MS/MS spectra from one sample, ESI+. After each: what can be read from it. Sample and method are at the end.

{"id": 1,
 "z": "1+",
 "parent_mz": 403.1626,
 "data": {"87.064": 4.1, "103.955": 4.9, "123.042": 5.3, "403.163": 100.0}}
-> Tentative composition C22H24N2NaO4+. A better scan would help confirm this. Eluted at 3.5 min.

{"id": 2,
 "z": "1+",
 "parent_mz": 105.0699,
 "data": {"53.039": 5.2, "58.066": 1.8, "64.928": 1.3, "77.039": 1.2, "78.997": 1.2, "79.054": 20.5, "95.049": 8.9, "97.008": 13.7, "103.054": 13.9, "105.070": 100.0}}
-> Ion formula C8H9+; adduct and structure open. Eluted at 2.9 min.

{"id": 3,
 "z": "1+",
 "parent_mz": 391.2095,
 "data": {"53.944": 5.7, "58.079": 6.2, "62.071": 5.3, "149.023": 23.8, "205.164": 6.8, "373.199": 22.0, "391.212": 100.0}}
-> Precursor loses H2O to 373.199. Candidate ion formulas, none certain: C20H32NaO6+ (49% of fragment height). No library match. Eluted at 3.4 min.

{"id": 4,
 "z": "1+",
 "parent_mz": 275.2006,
 "data": {"55.055": [25.8, "C4H7+"], "95.086": [27.7, "C7H11+ (loss of C11H16O2)"], "101.060": [23.9, "C5H9O2+ (loss of C13H18)"], "105.070": [24.7, "C8H9+ (loss of C10H18O2)"], "119.086": [23.4, "C9H11+ (loss of C9H16O2)"], "121.102": [18.4, "C9H13+ (loss of C9H14O2)"], "173.134": 16.2, "176.144": 100.0, "236.210": 15.8, "275.200": [68.6, "precursor"]}}
-> Ion formula C18H27O2+; adduct and structure open. A better scan would help confirm this. Estimated probability 0.98. Eluted at 3.5 min.

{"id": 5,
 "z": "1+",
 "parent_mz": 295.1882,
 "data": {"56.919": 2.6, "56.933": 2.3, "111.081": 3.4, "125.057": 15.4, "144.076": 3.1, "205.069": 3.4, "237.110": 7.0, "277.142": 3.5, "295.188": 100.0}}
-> By mass alone: 144.076 C5H10N3O2+, 111.081 C7H11O+. No confident formula. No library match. Eluted at 2.7 min.

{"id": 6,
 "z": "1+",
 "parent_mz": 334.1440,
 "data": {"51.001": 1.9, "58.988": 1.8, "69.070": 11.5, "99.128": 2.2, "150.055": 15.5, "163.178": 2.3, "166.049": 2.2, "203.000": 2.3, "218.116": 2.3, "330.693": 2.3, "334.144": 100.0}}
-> By mass alone: 69.070 C5H9+. Candidate ion formulas, none certain: C21H20NO3+ (38% of fragment height). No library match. Eluted at 2.8 min.

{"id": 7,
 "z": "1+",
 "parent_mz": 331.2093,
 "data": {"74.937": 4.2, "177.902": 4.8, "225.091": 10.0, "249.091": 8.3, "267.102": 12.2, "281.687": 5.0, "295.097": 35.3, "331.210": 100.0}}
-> Ion formula C15H32NaO6+; adduct and structure open. This ion alone may not settle the call. Eluted at 3.4 min.

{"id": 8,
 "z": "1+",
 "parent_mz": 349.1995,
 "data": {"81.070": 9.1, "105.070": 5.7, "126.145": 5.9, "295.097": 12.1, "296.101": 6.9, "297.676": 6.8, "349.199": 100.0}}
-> Tentative composition C18H30NaO5+. This ion alone may not settle the call. Eluted at 3.5 min.

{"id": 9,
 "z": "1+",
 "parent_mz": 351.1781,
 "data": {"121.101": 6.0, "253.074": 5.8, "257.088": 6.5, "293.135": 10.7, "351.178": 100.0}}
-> Tentative composition C17H28NaO6+. Eluted at 2.8 min.

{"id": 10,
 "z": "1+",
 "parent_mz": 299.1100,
 "data": {"50.059": 2.1, "67.055": [3.9, "C5H7+"], "73.946": 2.7, "105.070": [3.6, "C8H9+ (loss of C4H11NaO7)"], "115.911": 2.7, "121.029": [4.1, "C7H5O2+ (loss of C5H15NaO5)"], "121.101": [4.0, "C9H13+ (loss of C3H7NaO7)"], "123.044": [8.4, "C7H7O2+ (loss of C5H13NaO5)"], "127.037": [6.5, "C4H8NaO3+ (loss of C8H12O4)"], "127.977": 2.9, "133.065": [5.5, "C9H9O+ (loss of C3H11NaO6)"], "146.068": 3.1, "147.044": [22.4, "C9H7O2+ (loss of C3H13NaO5)"], "153.055": [5.0, "C8H9O3+ (loss of C4H11NaO4)"], "159.081": [7.2, "C11H11O+ (loss of CH9NaO6)"], "160.084": 6.7, "195.063": [19.8, "C8H12NaO4+ (loss of C4H8O3)"], "204.073": 3.3, "213.073": [34.0, "C8H14NaO5+ (loss of C4H6O2)"], "235.076": 3.6, "239.069": 3.0, "253.087": 11.0, "281.082": 6.1, "299.112": [100.0, "precursor"]}}
-> Tentative composition C12H20NaO7+. A better scan would help confirm this. Estimated probability 0.88. Eluted at 3.1 min.

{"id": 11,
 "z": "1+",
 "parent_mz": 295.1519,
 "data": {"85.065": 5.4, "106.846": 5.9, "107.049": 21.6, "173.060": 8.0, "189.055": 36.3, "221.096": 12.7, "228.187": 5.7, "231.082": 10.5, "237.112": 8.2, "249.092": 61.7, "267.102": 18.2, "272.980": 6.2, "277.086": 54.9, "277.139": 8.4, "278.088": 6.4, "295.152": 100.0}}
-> By mass alone: 85.065 C5H9O+. No confident formula. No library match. Eluted at 3.3 min.

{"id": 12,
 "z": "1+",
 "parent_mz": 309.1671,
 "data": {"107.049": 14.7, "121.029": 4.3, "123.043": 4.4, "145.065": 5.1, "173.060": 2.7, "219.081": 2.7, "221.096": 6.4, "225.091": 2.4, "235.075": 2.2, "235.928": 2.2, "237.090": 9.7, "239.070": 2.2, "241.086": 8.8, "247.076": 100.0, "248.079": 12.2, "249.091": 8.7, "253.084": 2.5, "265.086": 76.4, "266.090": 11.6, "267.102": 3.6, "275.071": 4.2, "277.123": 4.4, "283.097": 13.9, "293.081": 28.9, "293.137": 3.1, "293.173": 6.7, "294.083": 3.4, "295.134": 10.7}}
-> Tentative composition C15H26NaO5+. This ion alone may not settle the call. Some main peaks are unassigned, so the spectrum may be mixed. Eluted at 3.1 min.

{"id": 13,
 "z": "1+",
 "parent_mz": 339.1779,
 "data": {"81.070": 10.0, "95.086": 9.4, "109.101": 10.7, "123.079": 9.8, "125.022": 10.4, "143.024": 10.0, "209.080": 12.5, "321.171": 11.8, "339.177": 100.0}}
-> Tentative composition C16H28NaO6+. A better scan would help confirm this. Eluted at 3.4 min.

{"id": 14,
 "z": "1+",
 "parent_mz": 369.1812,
 "data": {"58.066": [100.0, "C3H8N+"], "146.060": 3.8, "264.102": 3.4, "288.102": 2.9, "324.123": [12.3, "C19H18NO4+ (loss of C2H7N)"], "369.183": [23.5, "precursor"]}}
-> C21H25N2O4+; most likely C21H24N2O4 as [M+H]+. No structure assigned. Estimated probability 0.72. Eluted at 2.8 min.

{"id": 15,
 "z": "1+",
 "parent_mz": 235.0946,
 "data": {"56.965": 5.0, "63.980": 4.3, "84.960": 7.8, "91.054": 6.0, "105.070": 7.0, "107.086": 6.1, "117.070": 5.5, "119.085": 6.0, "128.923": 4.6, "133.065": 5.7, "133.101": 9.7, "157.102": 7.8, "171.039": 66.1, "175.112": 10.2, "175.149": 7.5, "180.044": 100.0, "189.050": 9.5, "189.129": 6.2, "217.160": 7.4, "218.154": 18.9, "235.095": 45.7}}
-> By mass alone: 133.101 C10H13+, 119.085 C9H11+, 117.070 C9H9+, 107.086 C8H11+, 105.070 C8H9+, 91.054 C7H7+. No confident formula. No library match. Eluted at 3.2 min.

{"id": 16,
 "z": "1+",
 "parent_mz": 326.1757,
 "data": {"98.097": [3.1, "C6H12N+"], "107.049": [6.3, "C7H7O+"], "123.043": [3.8, "C7H7O2+"], "160.076": [35.9, "C10H10NO+ (loss of C10H14O2)"], "161.079": 13.2, "177.102": 5.6, "239.071": [5.3, "C15H11O3+ (loss of C5H13N)"], "241.087": 5.3, "263.075": 4.6, "277.123": [9.7, "C19H17O2+ (loss of CH7NO)"], "295.134": [8.4, "C19H19O3+ (loss of CH5N)"], "303.123": 3.2, "309.074": 3.5, "314.999": 3.5, "326.175": [100.0, "precursor"]}}
-> C20H24NO3+; most likely C20H23NO3 as [M+H]+. No structure assigned. A better scan would help confirm this. Estimated probability 0.87. Eluted at 3.2 min.

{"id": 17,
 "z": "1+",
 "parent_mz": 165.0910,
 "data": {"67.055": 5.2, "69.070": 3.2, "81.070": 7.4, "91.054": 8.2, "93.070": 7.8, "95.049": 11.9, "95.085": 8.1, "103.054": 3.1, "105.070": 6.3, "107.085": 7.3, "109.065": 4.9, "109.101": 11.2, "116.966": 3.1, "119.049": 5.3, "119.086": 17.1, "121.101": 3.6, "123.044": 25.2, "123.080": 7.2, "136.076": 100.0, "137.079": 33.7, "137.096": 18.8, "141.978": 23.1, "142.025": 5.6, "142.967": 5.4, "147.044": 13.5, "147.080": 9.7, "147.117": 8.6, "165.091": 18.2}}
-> Ion formula C10H13O2+; adduct and structure open. Eluted at 3.4 min.

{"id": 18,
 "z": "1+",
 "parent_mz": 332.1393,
 "data": {"107.086": [7.1, "C8H11+"], "168.081": [5.8, "C12H10N+ (loss of C8H8N2O2)"], "253.085": [6.8, "C14H11N3O2+•"], "288.091": 7.1, "289.096": 11.9, "298.109": 9.5, "303.114": [12.6, "C19H15N2O2+ (loss of CH3N)"], "315.113": [15.7, "C20H15N2O2+ (loss of NH3)"], "332.140": [100.0, "precursor"]}}
-> C20H18N3O2+; most likely C20H17N3O2 as [M+H]+. No structure assigned. Estimated probability 0.77. Eluted at 3.2 min.

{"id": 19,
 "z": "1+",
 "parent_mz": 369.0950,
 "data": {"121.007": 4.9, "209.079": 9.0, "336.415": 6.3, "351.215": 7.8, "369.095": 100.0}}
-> Tentative composition C18H18NaO7+. A better scan would help confirm this. Eluted at 3.3 min.

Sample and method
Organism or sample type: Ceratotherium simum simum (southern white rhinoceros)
Mass spectrometer: Q Exactive
Preparation in this study: Feces extracted with methanol-water (1:1); C18 reverse-phase UHPLC; Thermo Q Exactive, positive ESI, data-dependent LC-MS/MS.
Extract: methanol-water (1:1)
Method: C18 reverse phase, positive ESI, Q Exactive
Material: feces
Health: healthy
Sex: male
Study: SD Zoo - Rhino fecal samples 2019
MassIVE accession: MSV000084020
